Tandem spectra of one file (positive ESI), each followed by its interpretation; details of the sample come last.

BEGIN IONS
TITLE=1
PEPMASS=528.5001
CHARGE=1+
53.0310 43
57.0708 582 C4H9+
59.0613 999
71.0864 695 C5H11+
84.9612 49
85.1019 467 C6H13+
88.1130 100
101.0604 274 C5H9O2+
111.0446 322 C6H7O2+
113.1331 70 C8H17+
129.0551 215 C6H9O3+
147.0655 245 C6H11O4+
172.0772 53
244.8257 53
311.2580 303
376.0080 62
388.3983 64
474.9349 60
END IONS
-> Likely formula C32H62O4 ([M+NH4]+, ion C32H66NO4+). Likely class: Fatty Acyls. RT = 3.6 min.
Ranked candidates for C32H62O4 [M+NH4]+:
- bis(11-methyldodecyl) hexanedioate, CC(C)CCCCCCCCCCOC(=O)CCCCC(=O)OCCCCCCCCCCC(C)C 0.16
- ditridecyl hexanedioate, CCCCCCCCCCCCCOC(=O)CCCCC(=O)OCCCCCCCCCCCCC 0.12
- not listed 0.72

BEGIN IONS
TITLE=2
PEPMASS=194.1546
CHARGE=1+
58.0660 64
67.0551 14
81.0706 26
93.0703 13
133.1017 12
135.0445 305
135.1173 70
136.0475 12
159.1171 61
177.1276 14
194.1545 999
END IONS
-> Likely formula C12H19NO ([M+H]+, ion C12H20NO+). RT = 3.7 min

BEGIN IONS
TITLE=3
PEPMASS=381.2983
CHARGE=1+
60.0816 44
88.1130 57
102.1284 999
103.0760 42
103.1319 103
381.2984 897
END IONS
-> Low-mass fragments fit 102.1284 C6H16N+, 88.1130 C5H14N+. RT = 3.7 min

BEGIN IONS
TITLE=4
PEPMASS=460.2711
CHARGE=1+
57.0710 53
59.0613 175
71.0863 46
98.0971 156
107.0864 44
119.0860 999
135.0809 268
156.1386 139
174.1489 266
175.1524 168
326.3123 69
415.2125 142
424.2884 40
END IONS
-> Low-mass fragments fit 119.0860 C9H11+, 98.0971 C6H12N+, 59.0613 C2H7N2+. Candidate ion formulas, none certain: C27H34N5O2+ (score 0.09, explains 66%). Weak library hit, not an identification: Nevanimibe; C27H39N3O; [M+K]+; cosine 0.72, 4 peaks. RT = 3.7 min

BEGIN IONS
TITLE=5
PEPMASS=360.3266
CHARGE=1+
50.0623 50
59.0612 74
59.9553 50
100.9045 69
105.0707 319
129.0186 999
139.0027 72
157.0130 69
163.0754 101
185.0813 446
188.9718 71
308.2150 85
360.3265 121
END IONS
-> Composition C24H42NO+; not identified further. Much of the strong signal is not assigned to this ion. RT = 3.7 min

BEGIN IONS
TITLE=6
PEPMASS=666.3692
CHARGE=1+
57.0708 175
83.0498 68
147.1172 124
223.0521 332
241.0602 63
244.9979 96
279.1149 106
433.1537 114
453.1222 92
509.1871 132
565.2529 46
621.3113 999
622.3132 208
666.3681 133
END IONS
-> Low-mass fragments fit 147.1172 C11H15+, 83.0498 C5H7O+, 57.0708 C4H9+. RT = 3.8 min

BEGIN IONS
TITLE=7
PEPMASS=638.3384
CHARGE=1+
57.0708 279 C4H9+
83.0500 53 C5H7O+
141.0701 52 C11H9+
143.0858 55 C11H11+
147.0207 52 C5H8O3P+
147.1171 109 C11H15+
159.0809 99 C11H11O+
175.0162 68 C6H8O4P+
193.0417 43
205.0417 48
213.1643 48 C16H21+
215.1434 142 C15H19O+
223.0523 999 C11H12O3P+
224.0553 56
241.0628 152 C11H14O4P+
271.2060 194 C19H27O+
279.1151 366 C15H20O3P+
297.1258 64 C15H22O4P+
335.1776 168
397.0613 107 C17H19O7P2+
433.1550 44 C19H31O7P2+
453.1240 317 C21H27O7P2+
509.1868 497 C25H35O7P2+
510.1894 70
565.2492 254 C29H43O7P2+
566.2522 60
621.3117 909 C33H51O7P2+
622.3153 166
END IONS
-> Tentatively CC(C)(C)c1ccc(OP2OCC3(CO2)COP(=O)(Oc2ccc(C(C)(C)C)cc2C(C)(C)C)OC3)c(C(C)(C)C)c1 (C33H50O7P2, [M+NH4]+). RT = 3.8 min.
Ranked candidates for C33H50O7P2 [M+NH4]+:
- CC(C)(C)c1ccc(OP2OCC3(CO2)COP(=O)(Oc2ccc(C(C)(C)C)cc2C(C)(C)C)OC3)c(C(C)(C)C)c1 0.55
- not listed 0.45

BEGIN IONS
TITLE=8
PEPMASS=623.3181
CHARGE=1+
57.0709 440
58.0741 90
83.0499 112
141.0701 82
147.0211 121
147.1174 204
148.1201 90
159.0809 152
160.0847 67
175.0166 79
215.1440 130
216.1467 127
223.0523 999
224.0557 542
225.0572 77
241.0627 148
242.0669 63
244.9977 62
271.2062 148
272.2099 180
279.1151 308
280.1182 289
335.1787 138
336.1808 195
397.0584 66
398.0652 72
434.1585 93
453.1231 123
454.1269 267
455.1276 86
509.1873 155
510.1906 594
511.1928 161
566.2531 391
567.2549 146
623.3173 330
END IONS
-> Likely formula C33H50O7P2 ([M+H]+, ion C33H51O7P2+). What was isolated is the M+2 isotope of that ion. RT = 3.9 min

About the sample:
Species: Homo sapiens
Material: plasma
Method: positive mode (ESI+)
Extract: chloroform/methanol (2:1)
Study: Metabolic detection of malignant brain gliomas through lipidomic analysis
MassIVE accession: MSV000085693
